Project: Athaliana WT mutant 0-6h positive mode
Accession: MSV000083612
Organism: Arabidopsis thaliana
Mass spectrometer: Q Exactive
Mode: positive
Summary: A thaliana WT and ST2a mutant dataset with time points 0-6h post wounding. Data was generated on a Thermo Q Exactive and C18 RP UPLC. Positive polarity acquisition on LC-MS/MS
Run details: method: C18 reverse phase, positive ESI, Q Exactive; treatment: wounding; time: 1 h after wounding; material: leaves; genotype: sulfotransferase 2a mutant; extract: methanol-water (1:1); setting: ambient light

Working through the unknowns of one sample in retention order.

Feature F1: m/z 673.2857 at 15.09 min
67.0549 | 0.18 <C5H7+>
79.0548 | 0.21 <C6H7+>
81.0704 | 0.11 <C6H9+>
91.0547 | 0.16 <C7H7+>
93.0703 | 0.14 <C7H9+>
119.0856 | 0.09 <C9H11+>
184.0733 | 0.17 <C9H12O4+•>
195.0916 | 0.11
248.1184 | 0.15
262.1336 | 0.10
275.2001 | 0.10
527.2645 | 0.13 <C30H39O8+>
551.2637 | 0.11 <C32H39O8+>
552.2351 | 0.10
553.2443 | 1.00 <C31H37O9+>
569.2771 | 0.18 <C32H41O9+>
595.2548 | 0.82 <C33H39O10+>
613.2640 | 0.14 <C33H41O11+>
Result: Best ion formula, uncertain: C35H45O13+.
Possible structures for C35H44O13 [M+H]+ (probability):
  CC(=O)OC1CC2(O)C(OC(=O)c3ccccc3)C3C4(OC(C)=O)COC4CC(OC(C)=O)C3(C)C(O)C(OC(C)=O)C(=C1C)C2(C)C: 0.15
  something else: 0.85

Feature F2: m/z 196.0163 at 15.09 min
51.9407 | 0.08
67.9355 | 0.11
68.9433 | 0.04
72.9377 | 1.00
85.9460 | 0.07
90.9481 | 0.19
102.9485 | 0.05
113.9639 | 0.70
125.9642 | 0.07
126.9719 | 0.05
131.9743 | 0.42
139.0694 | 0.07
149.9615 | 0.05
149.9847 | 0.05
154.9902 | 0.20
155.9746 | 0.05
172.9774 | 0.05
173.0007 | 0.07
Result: Likely inorganic or metal-containing ion.

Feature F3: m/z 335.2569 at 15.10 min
55.0549 | 0.29 <C4H7+>
57.0341 | 0.23 <C3H5O+>
67.0548 | 1.00 <C5H7+>
69.0705 | 0.23 <C5H9+>
79.0547 | 0.60 <C6H7+>
81.0704 | 0.80 <C6H9+>
91.0547 | 0.40 <C7H7+>
93.0703 | 0.56 <C7H9+>
95.0496 | 0.15 <C6H7O+>
95.0859 | 0.63 <C7H11+>
105.0702 | 0.18 <C8H9+>
107.0858 | 0.29 <C8H11+>
109.1015 | 0.19 <C8H13+>
119.0857 | 0.12 <C9H11+>
121.1013 | 0.18 <C9H13+>
135.1169 | 0.19 <C10H15+>
140.9846 | 0.14
335.2576 | 0.40 <precursor>
Result: A weak lead: MG 18:3, C21H36O4, [M+H-H2O]+.

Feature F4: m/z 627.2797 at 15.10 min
195.0916 | 0.07 <C13H11N2+>
196.0991 | 0.08
197.1074 | 0.07 <C13H13N2+>
209.1073 | 0.13 <C14H13N2+>
210.1149 | 0.12 <C14H14N2+•>
211.0862 | 0.09 <C13H11N2O+>
225.1021 | 0.12 <C14H13N2O+>
225.1384 | 0.10 <C15H17N2+>
239.1177 | 0.10 <C15H15N2O+>
253.0968 | 0.09 <C15H13N2O2+>
253.1333 | 0.32 <C16H17N2O+>
327.1340 | 0.15 <C18H19N2O4+>
412.1654 | 0.26 <C25H22N3O3+>
413.1735 | 0.10 <C22H25N2O6+>
535.2334 | 0.07
553.2435 | 0.09
567.2599 | 1.00 <C33H35N4O5+>
595.2549 | 0.26 <C34H35N4O6+>
Result: Ion C35H39N4O7+, likely [M+H]+ of C35H38N4O7; structure open. Class: Tetrapyrroles and derivatives.

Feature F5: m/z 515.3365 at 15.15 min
55.0549 | 0.45 <C4H7+>
67.0549 | 0.95 <C5H7+>
79.0548 | 1.00 <C6H7+>
81.0704 | 0.92 <C6H9+>
91.0547 | 0.91 <C7H7+>
93.0703 | 0.76 <C7H9+>
95.0496 | 0.35 <C6H7O+>
95.0859 | 0.48 <C7H11+>
105.0701 | 0.61 <C8H9+>
107.0858 | 0.30 <C8H11+>
117.0701 | 0.24 <C9H9+>
119.0858 | 0.38 <C9H11+>
121.1014 | 0.33 <C9H13+>
131.0857 | 0.34 <C10H11+>
133.1012 | 0.30 <C10H13+>
135.1170 | 0.21 <C10H15+>
145.1012 | 0.33 <C11H13+>
209.1172 | 0.47 <C12H17O3+>
Result: Best ion formula, uncertain: C31H47O6+.

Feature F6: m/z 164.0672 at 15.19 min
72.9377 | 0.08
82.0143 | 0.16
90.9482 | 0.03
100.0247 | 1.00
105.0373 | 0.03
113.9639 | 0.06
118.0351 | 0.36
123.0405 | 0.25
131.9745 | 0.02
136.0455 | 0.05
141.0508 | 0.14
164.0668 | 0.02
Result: Likely magnesium adduct ion: MgC6H10N3O+.

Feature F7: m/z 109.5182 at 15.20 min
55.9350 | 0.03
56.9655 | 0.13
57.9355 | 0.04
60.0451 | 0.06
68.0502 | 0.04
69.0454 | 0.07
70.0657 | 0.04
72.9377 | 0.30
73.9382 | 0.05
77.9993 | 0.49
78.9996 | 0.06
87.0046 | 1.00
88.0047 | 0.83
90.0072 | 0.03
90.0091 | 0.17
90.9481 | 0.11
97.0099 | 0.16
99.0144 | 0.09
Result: Unknown.

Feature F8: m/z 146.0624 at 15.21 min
53.0393 | 0.06 <C4H5+>
54.0345 | 0.04
55.0549 | 1.00 <C4H7+>
58.9957 | 0.07 <C2H3S+>
61.0113 | 0.50 <C2H5S+>
62.9297 | 0.04
65.0062 | 0.31 <CH5OS+>
67.0549 | 0.04 <C5H7+>
70.0657 | 0.07 <C4H8N+>
75.0269 | 0.10 <C3H7S+>
81.0340 | 0.08 <C5H5O+>
82.0657 | 0.40 <C5H8N+>
87.0268 | 0.31 <C4H7S+>
98.0605 | 0.23 <C5H8NO+>
101.0423 | 0.28 <C5H9S+>
118.0652 | 0.08
129.0369 | 0.07 <C6H9OS+>
146.0635 | 0.35 <precursor>
Result: Tentatively 5-methylsulfinylpentyl nitrile, C[S+]([O-])CCCCC#N (C6H11NOS, [M+H]+).
Possible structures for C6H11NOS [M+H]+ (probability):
  5-methylsulfinylpentyl nitrile, C[S+]([O-])CCCCC#N: 0.66
  something else: 0.34

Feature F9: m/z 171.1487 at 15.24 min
55.0549 | 0.27 <C4H7+>
68.9527 | 0.13
72.0450 | 1.00 <C3H6NO+>
83.0861 | 0.16 <C6H11+>
88.9530 | 0.04
89.0714 | 0.43 <C3H9N2O+>
93.0371 | 0.02
106.9766 | 0.02
118.9841 | 0.04
128.0621 | 0.05
141.0699 | 0.07
142.0776 | 0.03
143.0854 | 0.05
156.0934 | 0.13
171.1491 | 0.79 <precursor>
Result: Ion C9H19N2O+, likely [M+H]+ of C9H18N2O; structure open.
Possible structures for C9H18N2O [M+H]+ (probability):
  3-Cyclohexyl-1,1-dimethylurea, CN(C)C(=O)NC1CCCCC1: 0.27
  something else: 0.73

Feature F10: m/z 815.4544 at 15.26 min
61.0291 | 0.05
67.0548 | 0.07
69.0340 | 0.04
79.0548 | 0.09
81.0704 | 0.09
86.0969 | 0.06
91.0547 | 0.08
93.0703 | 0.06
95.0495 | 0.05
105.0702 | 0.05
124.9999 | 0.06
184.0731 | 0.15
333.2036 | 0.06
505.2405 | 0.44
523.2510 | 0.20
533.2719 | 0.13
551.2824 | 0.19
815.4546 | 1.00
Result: Fragments with one fitting formula: 105.0702 C8H9+, 95.0495 C6H7O+, 93.0703 C7H9+, 91.0547 C7H7+, 86.0969 C5H12N+, 81.0704 C6H9+, 79.0548 C6H7+, 69.0340 C4H5O+, 67.0548 C5H7+, 61.0291 C2H5O2+.

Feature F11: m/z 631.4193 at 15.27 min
55.0549 | 0.33 <C4H7+>
67.0549 | 0.81 <C5H7+>
69.0704 | 0.26 <C5H9+>
79.0547 | 0.81 <C6H7+>
81.0704 | 1.00 <C6H9+>
91.0547 | 0.77 <C7H7+>
93.0703 | 0.50 <C7H9+>
95.0495 | 0.28 <C6H7O+>
95.0859 | 0.35 <C7H11+>
105.0702 | 0.56 <C8H9+>
107.0858 | 0.30 <C8H11+>
117.0701 | 0.28 <C9H9+>
119.0857 | 0.33 <C9H11+>
131.0855 | 0.31 <C10H11+>
145.1010 | 0.33 <C11H13+>
163.1116 | 0.27 <C11H15O+>
247.1691 | 0.32 <C16H23O2+>
275.2003 | 0.40 <C18H27O2+>
Result: Best ion formula, uncertain: C37H59O8+.

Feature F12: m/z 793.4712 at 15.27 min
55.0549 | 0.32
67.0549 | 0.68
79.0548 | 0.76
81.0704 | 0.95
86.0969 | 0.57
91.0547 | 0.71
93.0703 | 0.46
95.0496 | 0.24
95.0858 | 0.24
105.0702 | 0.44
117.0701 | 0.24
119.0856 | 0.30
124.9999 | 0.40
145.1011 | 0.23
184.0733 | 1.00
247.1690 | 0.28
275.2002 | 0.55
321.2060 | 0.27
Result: Fragments with one fitting formula: 145.1011 C11H13+, 119.0856 C9H11+, 117.0701 C9H9+, 105.0702 C8H9+, 95.0858 C7H11+, 95.0496 C6H7O+, 93.0703 C7H9+, 91.0547 C7H7+, 86.0969 C5H12N+, 81.0704 C6H9+, 79.0548 C6H7+, 67.0549 C5H7+, 55.0549 C4H7+.

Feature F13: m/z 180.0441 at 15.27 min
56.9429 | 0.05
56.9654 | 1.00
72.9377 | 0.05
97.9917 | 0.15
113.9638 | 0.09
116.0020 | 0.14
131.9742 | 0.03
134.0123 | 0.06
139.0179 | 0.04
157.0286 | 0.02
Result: Likely calcium adduct ion: CaC6H10N3O+.

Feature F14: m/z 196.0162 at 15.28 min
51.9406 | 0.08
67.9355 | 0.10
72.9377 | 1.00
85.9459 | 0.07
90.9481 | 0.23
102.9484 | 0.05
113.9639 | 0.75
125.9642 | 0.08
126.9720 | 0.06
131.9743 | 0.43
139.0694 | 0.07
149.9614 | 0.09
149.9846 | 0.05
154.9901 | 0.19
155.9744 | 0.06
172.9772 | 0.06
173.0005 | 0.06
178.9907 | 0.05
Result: Likely inorganic or metal-containing ion.

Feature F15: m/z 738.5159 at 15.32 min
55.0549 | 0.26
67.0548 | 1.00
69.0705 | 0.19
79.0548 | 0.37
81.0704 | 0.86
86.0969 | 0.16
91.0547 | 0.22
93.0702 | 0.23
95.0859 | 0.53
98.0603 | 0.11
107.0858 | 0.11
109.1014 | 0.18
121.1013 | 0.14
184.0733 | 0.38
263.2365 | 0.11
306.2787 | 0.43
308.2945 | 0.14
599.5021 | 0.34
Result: Fragments with one fitting formula: 121.1013 C9H13+, 109.1014 C8H13+, 107.0858 C8H11+, 98.0603 C5H8NO+, 95.0859 C7H11+, 93.0702 C7H9+, 91.0547 C7H7+, 86.0969 C5H12N+, 81.0704 C6H9+, 79.0548 C6H7+, 69.0705 C5H9+, 67.0548 C5H7+, 55.0549 C4H7+.

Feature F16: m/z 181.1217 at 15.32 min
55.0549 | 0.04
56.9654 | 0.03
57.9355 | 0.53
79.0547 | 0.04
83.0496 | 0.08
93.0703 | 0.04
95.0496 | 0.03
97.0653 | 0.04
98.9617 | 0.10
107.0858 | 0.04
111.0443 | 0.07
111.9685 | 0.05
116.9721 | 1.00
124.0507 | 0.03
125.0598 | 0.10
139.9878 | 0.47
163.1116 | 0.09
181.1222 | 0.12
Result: Ion C11H17O2+, likely [M+H]+ of C11H16O2; structure open. Some main peaks are unassigned, so the spectrum may be mixed.

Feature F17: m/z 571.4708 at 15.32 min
55.0549 | 1.00 <C4H7+>
57.0706 | 0.21 <C4H9+>
67.0549 | 0.93 <C5H7+>
69.0705 | 0.81 <C5H9+>
79.0548 | 0.90 <C6H7+>
81.0704 | 0.73 <C6H9+>
83.0861 | 0.54 <C6H11+>
91.0547 | 0.55 <C7H7+>
93.0703 | 0.67 <C7H9+>
95.0495 | 0.26 <C6H7O+>
95.0860 | 0.46 <C7H11+>
97.1016 | 0.42 <C7H13+>
105.0702 | 0.27 <C8H9+>
107.0858 | 0.29 <C8H11+>
119.0857 | 0.18 <C9H11+>
121.1013 | 0.30 <C9H13+>
131.0854 | 0.16 <C10H11+>
135.1169 | 0.19 <C10H15+>
Result: Best ion formula, uncertain: C37H63O4+.

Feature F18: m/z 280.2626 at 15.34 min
55.0549 | 0.62 <C4H7+>
67.0549 | 0.81 <C5H7+>
69.0705 | 0.67 <C5H9+>
79.0548 | 0.24 <C6H7+>
81.0704 | 1.00 <C6H9+>
83.0860 | 0.38 <C6H11+>
91.0547 | 0.22 <C7H7+>
93.0703 | 0.25 <C7H9+>
95.0860 | 0.79 <C7H11+>
97.1016 | 0.18 <C7H13+>
105.0702 | 0.21 <C8H9+>
109.1014 | 0.37 <C8H13+>
119.0857 | 0.18 <C9H11+>
123.1169 | 0.17 <C9H15+>
133.1012 | 0.18 <C10H13+>
245.2262 | 0.27 <C18H29+>
263.2367 | 0.25 <C18H31O+>
280.2631 | 0.17 <precursor>
Result: A weak lead: FA 18:2 amide, C18H33NO, [M+H]+.

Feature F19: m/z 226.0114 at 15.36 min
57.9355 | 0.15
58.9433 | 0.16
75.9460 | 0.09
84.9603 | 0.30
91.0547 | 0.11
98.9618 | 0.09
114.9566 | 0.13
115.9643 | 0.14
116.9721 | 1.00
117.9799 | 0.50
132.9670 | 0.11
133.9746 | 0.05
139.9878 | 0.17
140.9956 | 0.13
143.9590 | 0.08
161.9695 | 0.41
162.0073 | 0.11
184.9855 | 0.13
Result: Likely inorganic or metal-containing ion.

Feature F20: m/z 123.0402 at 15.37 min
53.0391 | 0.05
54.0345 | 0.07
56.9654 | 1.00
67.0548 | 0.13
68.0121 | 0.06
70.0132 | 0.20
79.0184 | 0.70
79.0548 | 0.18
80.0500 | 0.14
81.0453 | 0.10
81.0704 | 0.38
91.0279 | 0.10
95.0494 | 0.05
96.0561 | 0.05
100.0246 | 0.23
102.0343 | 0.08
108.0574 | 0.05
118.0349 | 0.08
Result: Fragments with one fitting formula: 54.0345 C3H4N+.

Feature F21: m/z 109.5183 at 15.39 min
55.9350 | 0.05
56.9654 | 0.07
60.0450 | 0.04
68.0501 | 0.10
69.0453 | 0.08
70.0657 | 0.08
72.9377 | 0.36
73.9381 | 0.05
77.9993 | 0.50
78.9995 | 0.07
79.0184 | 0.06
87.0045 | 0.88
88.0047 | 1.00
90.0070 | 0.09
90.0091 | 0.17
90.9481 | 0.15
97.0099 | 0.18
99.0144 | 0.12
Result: No annotation.

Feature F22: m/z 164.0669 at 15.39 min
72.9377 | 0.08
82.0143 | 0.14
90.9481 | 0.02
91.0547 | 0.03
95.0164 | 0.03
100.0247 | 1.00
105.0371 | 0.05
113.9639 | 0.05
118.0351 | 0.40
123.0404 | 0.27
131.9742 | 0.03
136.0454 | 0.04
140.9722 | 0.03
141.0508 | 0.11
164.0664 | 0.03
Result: Likely magnesium adduct ion: MgC6H10N3O+.

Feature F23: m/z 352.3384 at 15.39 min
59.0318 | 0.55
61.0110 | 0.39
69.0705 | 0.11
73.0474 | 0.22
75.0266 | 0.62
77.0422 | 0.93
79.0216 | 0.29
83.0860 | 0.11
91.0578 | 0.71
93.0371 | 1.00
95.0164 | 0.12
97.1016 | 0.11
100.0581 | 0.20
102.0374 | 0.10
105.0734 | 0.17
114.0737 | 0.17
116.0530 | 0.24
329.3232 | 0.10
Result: Fragments with one fitting formula: 97.1016 C7H13+, 83.0860 C6H11+, 69.0705 C5H9+.

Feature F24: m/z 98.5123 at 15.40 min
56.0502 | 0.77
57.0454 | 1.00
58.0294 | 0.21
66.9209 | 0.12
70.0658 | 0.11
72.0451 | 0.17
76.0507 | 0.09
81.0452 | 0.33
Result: Unassigned.

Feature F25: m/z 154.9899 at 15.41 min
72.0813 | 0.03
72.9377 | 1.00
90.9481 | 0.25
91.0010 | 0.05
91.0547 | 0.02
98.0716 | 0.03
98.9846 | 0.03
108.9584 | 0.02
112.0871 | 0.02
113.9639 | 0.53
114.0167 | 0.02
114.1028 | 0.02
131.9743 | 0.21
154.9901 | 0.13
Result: Likely inorganic or metal-containing ion.
